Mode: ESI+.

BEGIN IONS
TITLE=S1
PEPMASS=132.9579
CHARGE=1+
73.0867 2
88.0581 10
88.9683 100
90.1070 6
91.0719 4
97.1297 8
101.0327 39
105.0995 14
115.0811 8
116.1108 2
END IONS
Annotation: Likely inorganic or metal-containing ion. This scan alone may not settle the call. RT 466 s.

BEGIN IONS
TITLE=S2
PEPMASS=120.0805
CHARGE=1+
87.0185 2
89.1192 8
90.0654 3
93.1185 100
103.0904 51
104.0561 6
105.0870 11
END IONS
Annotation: Best ion formula, uncertain: C8H10N+. This scan alone may not settle the call. Some main peaks are unassigned, so the spectrum may be mixed. RT 467 s.

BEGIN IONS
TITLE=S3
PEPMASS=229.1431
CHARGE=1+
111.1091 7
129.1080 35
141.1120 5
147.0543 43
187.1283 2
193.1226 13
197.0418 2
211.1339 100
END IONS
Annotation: C12H21O4+; most likely C12H20O4 as [M+H]+. No structure assigned. RT 467 s.
Peaks:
  193.1226 = C12H17O2+ loss of 2 H2O
  211.1339 = C12H19O3+ loss of H2O

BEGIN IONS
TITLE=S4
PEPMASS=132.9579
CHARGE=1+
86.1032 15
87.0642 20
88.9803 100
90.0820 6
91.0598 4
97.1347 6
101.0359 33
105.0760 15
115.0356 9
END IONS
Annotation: Likely inorganic or metal-containing ion. This scan alone may not settle the call. RT 468 s.

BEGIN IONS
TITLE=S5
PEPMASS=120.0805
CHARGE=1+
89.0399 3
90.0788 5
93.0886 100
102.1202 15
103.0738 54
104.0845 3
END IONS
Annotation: Best ion formula, uncertain: C8H10N+. This scan alone may not settle the call. Some main peaks are unassigned, so the spectrum may be mixed. RT 468 s.

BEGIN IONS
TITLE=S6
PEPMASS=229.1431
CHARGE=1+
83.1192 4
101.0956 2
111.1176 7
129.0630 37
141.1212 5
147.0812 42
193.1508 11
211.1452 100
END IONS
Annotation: Best ion formula, uncertain: C12H21O4+. This scan alone may not settle the call. Some main peaks are unassigned, so the spectrum may be mixed. RT 469 s.

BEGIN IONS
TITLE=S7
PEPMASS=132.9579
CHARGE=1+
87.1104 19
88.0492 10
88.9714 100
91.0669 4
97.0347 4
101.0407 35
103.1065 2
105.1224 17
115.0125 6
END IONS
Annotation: Likely inorganic or metal-containing ion. This scan alone may not settle the call. RT 469 s.

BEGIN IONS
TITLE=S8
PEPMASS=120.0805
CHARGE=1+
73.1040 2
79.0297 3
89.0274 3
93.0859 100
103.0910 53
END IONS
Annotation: Best ion formula, uncertain: C8H10N+. This scan alone may not settle the call. Some main peaks are unassigned, so the spectrum may be mixed. RT 469 s.

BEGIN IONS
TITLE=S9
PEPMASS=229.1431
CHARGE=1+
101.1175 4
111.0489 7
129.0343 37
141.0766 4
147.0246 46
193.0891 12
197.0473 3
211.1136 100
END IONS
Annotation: Best ion formula, uncertain: C12H21O4+. This scan alone may not settle the call. Some main peaks are unassigned, so the spectrum may be mixed. RT 470 s.

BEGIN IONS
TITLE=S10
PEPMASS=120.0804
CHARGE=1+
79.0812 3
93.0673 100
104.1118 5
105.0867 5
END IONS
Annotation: Best ion formula, uncertain: C8H10N+. This scan alone may not settle the call. Some main peaks are unassigned, so the spectrum may be mixed. RT 470 s.

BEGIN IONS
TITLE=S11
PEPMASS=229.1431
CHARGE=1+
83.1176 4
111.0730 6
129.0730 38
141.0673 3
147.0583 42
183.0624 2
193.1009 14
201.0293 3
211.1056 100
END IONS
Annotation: Composition C12H21O4+; not identified further. This scan alone may not settle the call. Some main peaks are unassigned, so the spectrum may be mixed. RT 471 s.

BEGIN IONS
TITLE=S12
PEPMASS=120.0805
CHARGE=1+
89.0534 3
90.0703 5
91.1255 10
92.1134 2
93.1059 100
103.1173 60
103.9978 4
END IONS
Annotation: Composition C8H10N+; not identified further. This scan alone may not settle the call. Some main peaks are unassigned, so the spectrum may be mixed. RT 471 s.

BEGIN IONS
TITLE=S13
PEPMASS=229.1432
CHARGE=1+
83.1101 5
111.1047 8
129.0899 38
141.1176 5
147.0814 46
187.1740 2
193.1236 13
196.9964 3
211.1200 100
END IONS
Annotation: Best ion formula, uncertain: C12H21O4+. This scan alone may not settle the call. Some main peaks are unassigned, so the spectrum may be mixed. RT 472 s.

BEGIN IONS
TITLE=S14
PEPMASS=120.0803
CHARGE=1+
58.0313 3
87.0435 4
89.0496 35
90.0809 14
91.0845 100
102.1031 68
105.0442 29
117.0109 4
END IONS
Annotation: Best ion formula, uncertain: C8H10N+. This scan alone may not settle the call. Some main peaks are unassigned, so the spectrum may be mixed. RT 472 s.

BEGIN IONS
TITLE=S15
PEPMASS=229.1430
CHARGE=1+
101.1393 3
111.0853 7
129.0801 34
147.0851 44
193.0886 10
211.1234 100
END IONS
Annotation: Best ion formula, uncertain: C12H21O4+. This scan alone may not settle the call. Some main peaks are unassigned, so the spectrum may be mixed. RT 473 s.

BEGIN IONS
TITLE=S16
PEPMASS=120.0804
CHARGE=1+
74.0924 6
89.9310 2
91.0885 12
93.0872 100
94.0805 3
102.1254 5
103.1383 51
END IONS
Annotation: Best ion formula, uncertain: C8H10N+. This scan alone may not settle the call. Some main peaks are unassigned, so the spectrum may be mixed. RT 473 s.

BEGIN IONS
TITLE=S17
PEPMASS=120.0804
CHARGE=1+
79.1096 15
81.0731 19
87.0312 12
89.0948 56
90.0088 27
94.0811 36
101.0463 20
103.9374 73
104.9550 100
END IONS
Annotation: Best ion formula, uncertain: C8H10N+. This scan alone may not settle the call. Some main peaks are unassigned, so the spectrum may be mixed. RT 474 s.

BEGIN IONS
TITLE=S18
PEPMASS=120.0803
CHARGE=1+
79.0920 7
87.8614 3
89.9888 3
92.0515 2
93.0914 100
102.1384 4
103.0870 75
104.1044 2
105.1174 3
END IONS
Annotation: Composition C8H10N+; not identified further. This scan alone may not settle the call. Some main peaks are unassigned, so the spectrum may be mixed. RT 475 s.

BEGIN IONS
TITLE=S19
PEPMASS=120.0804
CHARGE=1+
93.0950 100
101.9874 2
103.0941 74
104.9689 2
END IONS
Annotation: Best ion formula, uncertain: C8H10N+. This scan alone may not settle the call. Some main peaks are unassigned, so the spectrum may be mixed. RT 477 s.

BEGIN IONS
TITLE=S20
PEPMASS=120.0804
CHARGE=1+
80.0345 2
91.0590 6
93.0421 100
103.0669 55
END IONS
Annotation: Best ion formula, uncertain: C8H10N+. This scan alone may not settle the call. Some main peaks are unassigned, so the spectrum may be mixed. RT 485 s.

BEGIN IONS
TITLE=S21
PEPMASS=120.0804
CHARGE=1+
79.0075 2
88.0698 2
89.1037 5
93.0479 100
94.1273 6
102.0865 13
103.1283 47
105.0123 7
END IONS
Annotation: Best ion formula, uncertain: C8H10N+. This scan alone may not settle the call. Some main peaks are unassigned, so the spectrum may be mixed. RT 488 s.

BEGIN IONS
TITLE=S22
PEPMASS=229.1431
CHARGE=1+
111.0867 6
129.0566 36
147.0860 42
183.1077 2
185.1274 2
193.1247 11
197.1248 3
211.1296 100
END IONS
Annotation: Best ion formula, uncertain: C12H21O4+. This scan alone may not settle the call. RT 488 s.

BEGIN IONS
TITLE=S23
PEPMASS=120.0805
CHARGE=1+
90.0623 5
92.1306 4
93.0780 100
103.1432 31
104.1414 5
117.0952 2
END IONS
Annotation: Best ion formula, uncertain: C8H10N+. This scan alone may not settle the call. Some main peaks are unassigned, so the spectrum may be mixed. RT 489 s.

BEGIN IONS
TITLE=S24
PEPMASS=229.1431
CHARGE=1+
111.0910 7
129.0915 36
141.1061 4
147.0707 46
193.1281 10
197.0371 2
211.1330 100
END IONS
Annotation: Best ion formula, uncertain: C12H21O4+. This scan alone may not settle the call. RT 489 s.
Peaks:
  129.0915 = C7H13O2+
  211.1330 = C12H19O3+ loss of H2O

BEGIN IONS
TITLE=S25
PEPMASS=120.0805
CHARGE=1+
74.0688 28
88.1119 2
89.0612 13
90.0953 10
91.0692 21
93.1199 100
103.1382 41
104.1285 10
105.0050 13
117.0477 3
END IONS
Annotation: Best ion formula, uncertain: C8H10N+. This scan alone may not settle the call. Some main peaks are unassigned, so the spectrum may be mixed. RT 490 s.

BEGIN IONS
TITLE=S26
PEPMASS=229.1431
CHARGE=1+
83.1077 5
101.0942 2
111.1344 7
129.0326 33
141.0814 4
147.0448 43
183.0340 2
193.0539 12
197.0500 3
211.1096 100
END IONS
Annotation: Best ion formula, uncertain: C12H21O4+. This scan alone may not settle the call. Some main peaks are unassigned, so the spectrum may be mixed. RT 490 s.

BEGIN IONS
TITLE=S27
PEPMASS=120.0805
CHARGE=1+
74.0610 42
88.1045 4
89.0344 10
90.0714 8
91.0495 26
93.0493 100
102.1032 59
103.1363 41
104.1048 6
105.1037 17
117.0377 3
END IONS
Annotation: Best ion formula, uncertain: C8H10N+. This scan alone may not settle the call. Some main peaks are unassigned, so the spectrum may be mixed. RT 491 s.

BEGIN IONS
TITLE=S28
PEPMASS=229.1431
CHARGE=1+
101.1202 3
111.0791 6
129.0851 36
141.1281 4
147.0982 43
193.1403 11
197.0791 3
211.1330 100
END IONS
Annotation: Best ion formula, uncertain: C12H21O4+. This scan alone may not settle the call. RT 491 s.
Peaks:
  111.0791 = C7H11O+
  211.1330 = C12H19O3+ loss of H2O

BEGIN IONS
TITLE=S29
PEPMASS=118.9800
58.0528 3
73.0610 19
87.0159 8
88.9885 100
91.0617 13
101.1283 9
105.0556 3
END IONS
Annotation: Likely inorganic or metal-containing ion. This scan alone may not settle the call. RT 491 s.

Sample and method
Organism or sample type: Homo sapiens
Mass spectrometer: LTQ Orbitrap Velos (Thermo Scientific)
Study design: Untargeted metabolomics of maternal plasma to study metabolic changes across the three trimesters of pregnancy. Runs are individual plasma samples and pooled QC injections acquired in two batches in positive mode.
Material: maternal plasma
Study: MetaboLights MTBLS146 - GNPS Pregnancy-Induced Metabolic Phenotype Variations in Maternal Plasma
Keywords: Homo sapiens
